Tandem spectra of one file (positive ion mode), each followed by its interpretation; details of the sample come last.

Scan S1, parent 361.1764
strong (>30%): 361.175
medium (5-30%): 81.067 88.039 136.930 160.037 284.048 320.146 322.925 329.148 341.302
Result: Mass differences fit CH4O to 329.148. Small ions: 88.039 C3H6NO2+. Retention 327 s.

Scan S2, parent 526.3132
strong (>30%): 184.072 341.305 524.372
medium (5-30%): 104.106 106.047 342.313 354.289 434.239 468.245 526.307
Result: Tentative composition C24H49NO9P+. Confidence 0.66. Retention 329 s.
Assigned peaks: 526.307: precursor | 341.305: C21H41O3+ (loss of C3H8NO6P) | 184.072: C5H15NO4P+ | 104.106: C5H14NO+

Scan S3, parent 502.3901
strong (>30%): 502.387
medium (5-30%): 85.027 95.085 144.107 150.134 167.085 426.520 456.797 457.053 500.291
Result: Small ions: 95.085 C7H11+. Retention 341 s.

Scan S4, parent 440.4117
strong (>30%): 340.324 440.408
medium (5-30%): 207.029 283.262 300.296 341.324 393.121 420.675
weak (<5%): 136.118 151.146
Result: Tentative composition C27H54NO3+. A better scan would help confirm this. Retention 329 s.

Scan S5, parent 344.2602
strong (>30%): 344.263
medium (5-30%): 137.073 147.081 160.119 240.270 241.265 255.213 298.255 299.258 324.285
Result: Mass differences fit CH2O2 to 298.255. Retention 349 s.

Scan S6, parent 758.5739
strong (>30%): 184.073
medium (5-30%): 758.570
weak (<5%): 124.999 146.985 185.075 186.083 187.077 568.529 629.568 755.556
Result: A weak lead: PC 34:2, C42H80NO8P, [M+H]+. Confidence 0.51. Retention 349 s.
Assigned peaks: 758.570: precursor | 184.073: C5H15NO4P+

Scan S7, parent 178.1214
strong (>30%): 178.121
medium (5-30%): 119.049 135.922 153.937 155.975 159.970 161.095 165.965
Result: Tentative composition C11H16NO+. A better scan would help confirm this. Retention 342 s.

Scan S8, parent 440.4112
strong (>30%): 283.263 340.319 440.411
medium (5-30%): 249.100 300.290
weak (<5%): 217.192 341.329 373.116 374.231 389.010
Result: Tentative composition C27H54NO3+. A better scan would help confirm this. Confidence 0.81. Retention 328 s.
Assigned peaks: 440.411: precursor | 340.319: C21H42NO2+ (loss of C6H12O) | 300.290: C18H38NO2+ (loss of C9H16O) | 283.263: C18H35O2+ (loss of C9H19NO)

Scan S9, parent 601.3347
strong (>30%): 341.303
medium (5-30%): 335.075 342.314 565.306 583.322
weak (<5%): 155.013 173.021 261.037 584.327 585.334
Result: A weak lead: LPI 18:0, C27H53O12P, [M+H]+. A better scan would help confirm this. Confidence 0.68. Retention 329 s.
Assigned peaks: 583.322: C27H52O11P+ (loss of H2O) | 341.303: C21H41O3+

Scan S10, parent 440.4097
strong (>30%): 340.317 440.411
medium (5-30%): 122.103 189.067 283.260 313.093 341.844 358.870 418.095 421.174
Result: Tentative composition C27H54NO3+. A better scan would help confirm this. Retention 330 s.

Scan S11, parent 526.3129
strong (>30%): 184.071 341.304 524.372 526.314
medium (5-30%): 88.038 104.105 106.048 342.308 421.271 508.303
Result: Ion formula C24H49NO9P+; adduct and structure open. Confidence 1.00. Retention 326 s.
Assigned peaks: 526.314: precursor | 508.303: C24H47NO8P+ (loss of H2O) | 421.271: C21H42O6P+ (loss of C3H7NO3) | 341.304: C21H41O3+ (loss of C3H8NO6P) | 184.071: C5H15NO4P+ | 106.048: C3H8NO3+ | 88.038: C3H6NO2+

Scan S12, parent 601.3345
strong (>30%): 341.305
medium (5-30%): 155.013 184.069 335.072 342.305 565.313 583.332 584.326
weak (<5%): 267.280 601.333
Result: Likely the lipid LPI 18:0 (C27H53O12P, [M+H]+). Confidence 0.71. Retention 326 s.
Assigned peaks: 601.333: precursor | 565.313: C27H50O10P+ (loss of 2 H2O) | 341.305: C21H41O3+ | 335.072: C9H20O11P+

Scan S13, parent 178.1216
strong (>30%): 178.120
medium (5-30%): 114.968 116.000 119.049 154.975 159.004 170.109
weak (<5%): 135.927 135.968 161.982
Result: Tentative composition C11H16NO+. Retention 341 s.

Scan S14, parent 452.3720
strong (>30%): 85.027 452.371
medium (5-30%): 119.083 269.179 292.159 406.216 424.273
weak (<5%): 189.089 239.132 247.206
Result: Tentative composition C27H50NO4+. A better scan would help confirm this. Retention 325 s.

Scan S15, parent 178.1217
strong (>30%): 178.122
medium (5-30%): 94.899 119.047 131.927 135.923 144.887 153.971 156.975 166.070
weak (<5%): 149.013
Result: Tentative composition C11H16NO+. A better scan would help confirm this. Retention 340 s.

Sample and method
Species: Mus musculus
Mass spectrometer: maXis
Health: autism spectrum disorder model
Project: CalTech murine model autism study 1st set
